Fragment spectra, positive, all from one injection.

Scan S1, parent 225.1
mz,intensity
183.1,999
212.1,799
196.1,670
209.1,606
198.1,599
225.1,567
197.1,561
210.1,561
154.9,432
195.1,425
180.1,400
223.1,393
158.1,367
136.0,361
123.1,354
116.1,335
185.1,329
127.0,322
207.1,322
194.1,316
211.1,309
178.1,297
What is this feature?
Ion formula probably C15H17N2+. This spectrum alone may not be enough to confirm it. Observed at 12.3 min.

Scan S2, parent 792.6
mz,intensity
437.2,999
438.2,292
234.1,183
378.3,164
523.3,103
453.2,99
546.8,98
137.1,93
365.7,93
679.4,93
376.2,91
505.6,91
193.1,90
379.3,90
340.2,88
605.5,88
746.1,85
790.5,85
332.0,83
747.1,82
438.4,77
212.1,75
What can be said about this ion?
Assigned ions: 376.2 C22H34NO4+, 340.2 C20H22NO4+, 137.1 C9H13O+. Ion formula probably C45H79NO8P+. Observed at 5.8 min.

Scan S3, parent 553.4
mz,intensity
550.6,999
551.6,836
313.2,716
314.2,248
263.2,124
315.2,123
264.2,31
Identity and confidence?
Ion formula probably C30H58NaO5S+. Observed at 10.5 min.

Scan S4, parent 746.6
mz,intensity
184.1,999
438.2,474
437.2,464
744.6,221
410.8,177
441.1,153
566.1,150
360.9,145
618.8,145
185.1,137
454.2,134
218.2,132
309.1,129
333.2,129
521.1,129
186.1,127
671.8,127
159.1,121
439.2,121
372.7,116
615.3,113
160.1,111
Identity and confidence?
Ion formula probably C41H85N3O6P+. Observed at 4.9 min.

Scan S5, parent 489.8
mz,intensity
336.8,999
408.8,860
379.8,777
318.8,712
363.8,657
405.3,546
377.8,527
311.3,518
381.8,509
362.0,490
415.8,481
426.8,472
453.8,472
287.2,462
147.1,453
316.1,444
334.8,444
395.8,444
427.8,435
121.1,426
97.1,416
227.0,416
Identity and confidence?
Reads as inorganic or metal-containing ion. (p = 0.65). Observed at 12.8 min.

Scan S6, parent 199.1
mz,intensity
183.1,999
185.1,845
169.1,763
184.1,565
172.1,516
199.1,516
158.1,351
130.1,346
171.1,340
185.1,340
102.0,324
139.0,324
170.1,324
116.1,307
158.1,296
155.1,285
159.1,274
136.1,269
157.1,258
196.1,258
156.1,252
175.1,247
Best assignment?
Peaks explained: 185.1 C12H13N2+, 158.1 C11H12N+. Ion formula probably C13H15N2+. Observed at 12.4 min.

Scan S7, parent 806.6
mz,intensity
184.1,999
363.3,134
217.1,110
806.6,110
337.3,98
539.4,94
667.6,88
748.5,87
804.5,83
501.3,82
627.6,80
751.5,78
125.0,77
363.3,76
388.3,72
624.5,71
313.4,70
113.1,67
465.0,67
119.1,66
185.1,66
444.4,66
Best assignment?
Peaks explained: 751.5 C43H76O8P+, 501.3 C30H46O4P+, 363.3 C20H43O5+, 217.1 C17H13+, 125.0 C2H6O4P+. Ion formula probably C46H81NO8P+. Observed at 10.0 min.

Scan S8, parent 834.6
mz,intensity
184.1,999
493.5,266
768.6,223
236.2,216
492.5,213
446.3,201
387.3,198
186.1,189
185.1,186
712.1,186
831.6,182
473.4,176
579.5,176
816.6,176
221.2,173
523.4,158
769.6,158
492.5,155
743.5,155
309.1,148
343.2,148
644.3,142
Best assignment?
Assigned ions: 768.6 C44H83NO7P+, 493.5 C36H61+. Ion formula probably C48H85NO8P+. (p = 0.58). Observed at 8.6 min.

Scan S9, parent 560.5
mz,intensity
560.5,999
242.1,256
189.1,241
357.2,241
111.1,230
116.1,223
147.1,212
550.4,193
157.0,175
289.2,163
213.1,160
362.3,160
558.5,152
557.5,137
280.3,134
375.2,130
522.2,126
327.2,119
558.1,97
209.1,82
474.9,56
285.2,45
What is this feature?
Ion formula probably C34H67NNaO3+. Another ion of the same compound would help confirm this. Observed at 11.3 min.

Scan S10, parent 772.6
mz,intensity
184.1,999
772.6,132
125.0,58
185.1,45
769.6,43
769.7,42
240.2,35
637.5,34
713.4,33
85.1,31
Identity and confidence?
Ion formula probably C43H87N3O6P+. Observed at 13.1 min.

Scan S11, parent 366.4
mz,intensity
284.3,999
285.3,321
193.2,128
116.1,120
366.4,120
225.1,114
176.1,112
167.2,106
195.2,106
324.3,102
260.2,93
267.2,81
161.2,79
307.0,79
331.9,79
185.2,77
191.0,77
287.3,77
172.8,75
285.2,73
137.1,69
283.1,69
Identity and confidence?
Composition C24H48NO+; not identified further. This scan alone may not settle the call. Observed at 9.7 min.

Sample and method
Sample origin: Homo sapiens
Acquired on: maXis
Extract: ethyl acetate then methanol
Material: sputum
Clinical group: cystic fibrosis
Project: Old Sputum Longitudinal
Repository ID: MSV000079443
